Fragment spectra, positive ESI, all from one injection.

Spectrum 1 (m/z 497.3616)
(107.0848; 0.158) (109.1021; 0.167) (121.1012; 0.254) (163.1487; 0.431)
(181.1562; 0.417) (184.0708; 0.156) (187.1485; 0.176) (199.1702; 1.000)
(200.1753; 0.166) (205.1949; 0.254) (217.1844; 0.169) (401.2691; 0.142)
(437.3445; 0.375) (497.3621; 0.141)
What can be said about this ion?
Ion formula probably C32H49O4+. Elutes at 11.6 min.

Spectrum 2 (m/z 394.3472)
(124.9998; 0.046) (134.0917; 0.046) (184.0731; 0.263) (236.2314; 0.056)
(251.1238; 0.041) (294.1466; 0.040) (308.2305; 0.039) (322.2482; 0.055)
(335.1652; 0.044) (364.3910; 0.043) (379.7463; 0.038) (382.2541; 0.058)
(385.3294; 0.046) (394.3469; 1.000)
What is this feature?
No formula scored well. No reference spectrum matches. Elutes at 12.8 min.

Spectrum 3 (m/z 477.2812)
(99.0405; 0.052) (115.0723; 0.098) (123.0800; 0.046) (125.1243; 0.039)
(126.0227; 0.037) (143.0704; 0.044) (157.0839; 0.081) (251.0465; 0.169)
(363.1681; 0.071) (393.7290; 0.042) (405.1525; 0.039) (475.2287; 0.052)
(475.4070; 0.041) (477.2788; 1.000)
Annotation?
Small ions: 143.0704 C7H11O3+, 123.0800 C8H11O+. No formula scored well. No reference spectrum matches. Elutes at 13.3 min.

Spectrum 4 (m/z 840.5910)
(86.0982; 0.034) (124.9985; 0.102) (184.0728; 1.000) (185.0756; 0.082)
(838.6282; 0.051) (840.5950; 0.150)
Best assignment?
Ion formula probably C48H84NNaO7P+. Class: Glycerophospholipids. Another ion of the same compound would help confirm this. (p = 0.86). Elutes at 13.4 min.

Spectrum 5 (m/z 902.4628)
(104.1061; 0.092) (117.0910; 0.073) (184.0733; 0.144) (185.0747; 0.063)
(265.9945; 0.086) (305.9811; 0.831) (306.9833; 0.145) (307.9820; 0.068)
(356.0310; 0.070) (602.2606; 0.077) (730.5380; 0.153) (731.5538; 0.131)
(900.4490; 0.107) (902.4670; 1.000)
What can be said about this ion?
Small ions: 117.0910 C6H13O2+, 104.1061 C5H14NO+. No formula scored well. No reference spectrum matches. Elutes at 13.8 min.

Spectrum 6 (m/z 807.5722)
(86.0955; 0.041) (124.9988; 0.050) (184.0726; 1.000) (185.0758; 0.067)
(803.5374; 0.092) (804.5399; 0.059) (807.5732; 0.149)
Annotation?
Likely the lipid PC 38:6 (C46H80NO8P, [M+H]+). What was isolated is the M+1 isotope of that ion. (p = 0.86). Elutes at 13.9 min.

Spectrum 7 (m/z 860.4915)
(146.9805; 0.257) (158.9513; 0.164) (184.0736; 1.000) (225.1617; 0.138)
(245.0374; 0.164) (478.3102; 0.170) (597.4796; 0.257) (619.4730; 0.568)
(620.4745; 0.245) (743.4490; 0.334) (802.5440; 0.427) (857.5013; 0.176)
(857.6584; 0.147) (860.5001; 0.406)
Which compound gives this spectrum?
No formula scored well. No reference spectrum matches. Elutes at 14.0 min.

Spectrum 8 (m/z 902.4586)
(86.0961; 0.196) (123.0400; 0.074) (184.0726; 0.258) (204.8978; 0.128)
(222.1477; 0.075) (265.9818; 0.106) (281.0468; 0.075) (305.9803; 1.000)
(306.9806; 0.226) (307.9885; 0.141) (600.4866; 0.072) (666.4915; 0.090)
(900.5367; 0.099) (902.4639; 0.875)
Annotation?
Small ions: 86.0961 C5H12N+. No formula scored well. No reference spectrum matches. Elutes at 14.4 min.

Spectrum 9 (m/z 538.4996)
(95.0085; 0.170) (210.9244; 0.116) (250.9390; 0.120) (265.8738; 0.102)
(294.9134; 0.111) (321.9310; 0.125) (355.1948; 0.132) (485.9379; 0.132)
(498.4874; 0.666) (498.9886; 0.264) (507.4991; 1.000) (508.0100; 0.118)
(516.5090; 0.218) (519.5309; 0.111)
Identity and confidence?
Likely inorganic or metal-containing ion. (p = 0.65). Elutes at 14.9 min.

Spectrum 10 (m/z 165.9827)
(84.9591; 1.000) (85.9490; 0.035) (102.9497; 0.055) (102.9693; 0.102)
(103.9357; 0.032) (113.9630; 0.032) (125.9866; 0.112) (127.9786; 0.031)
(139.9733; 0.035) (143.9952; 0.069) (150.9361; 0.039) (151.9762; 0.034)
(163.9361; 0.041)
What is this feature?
Likely inorganic or metal-containing ion. (p = 0.65). Elutes at 15.0 min.

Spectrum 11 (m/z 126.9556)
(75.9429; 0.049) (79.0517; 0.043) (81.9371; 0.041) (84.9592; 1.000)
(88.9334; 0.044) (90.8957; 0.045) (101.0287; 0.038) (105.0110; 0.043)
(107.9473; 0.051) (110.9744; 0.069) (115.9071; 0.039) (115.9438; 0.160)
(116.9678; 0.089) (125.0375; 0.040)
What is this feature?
Likely inorganic or metal-containing ion. (p = 0.65). Elutes at 15.0 min.

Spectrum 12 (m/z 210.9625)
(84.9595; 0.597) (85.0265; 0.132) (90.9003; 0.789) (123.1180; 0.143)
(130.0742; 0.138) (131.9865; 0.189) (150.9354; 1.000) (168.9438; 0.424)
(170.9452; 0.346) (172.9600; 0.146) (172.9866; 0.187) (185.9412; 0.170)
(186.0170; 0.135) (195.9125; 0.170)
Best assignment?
Likely inorganic or metal-containing ion. (p = 0.65). Elutes at 15.0 min.

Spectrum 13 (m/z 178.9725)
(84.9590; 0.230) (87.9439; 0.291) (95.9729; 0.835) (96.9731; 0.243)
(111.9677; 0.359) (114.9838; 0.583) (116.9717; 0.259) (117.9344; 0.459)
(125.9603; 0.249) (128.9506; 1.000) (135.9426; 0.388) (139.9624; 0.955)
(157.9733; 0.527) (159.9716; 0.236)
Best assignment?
Likely inorganic or metal-containing ion. (p = 0.65). Elutes at 15.0 min.

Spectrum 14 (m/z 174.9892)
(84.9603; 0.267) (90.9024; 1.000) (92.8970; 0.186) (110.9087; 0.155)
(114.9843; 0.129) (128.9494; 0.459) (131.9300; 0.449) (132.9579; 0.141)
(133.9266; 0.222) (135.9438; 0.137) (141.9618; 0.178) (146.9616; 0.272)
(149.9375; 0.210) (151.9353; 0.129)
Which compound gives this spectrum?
Likely inorganic or metal-containing ion. (p = 0.65). Elutes at 15.0 min.

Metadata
Organism: Homo sapiens
Instrument: maXis 4G
Preparation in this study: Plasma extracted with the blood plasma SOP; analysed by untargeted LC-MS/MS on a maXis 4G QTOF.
Material: blood plasma
Clinical group: healthy
Title: Nobel twin study blood plasma
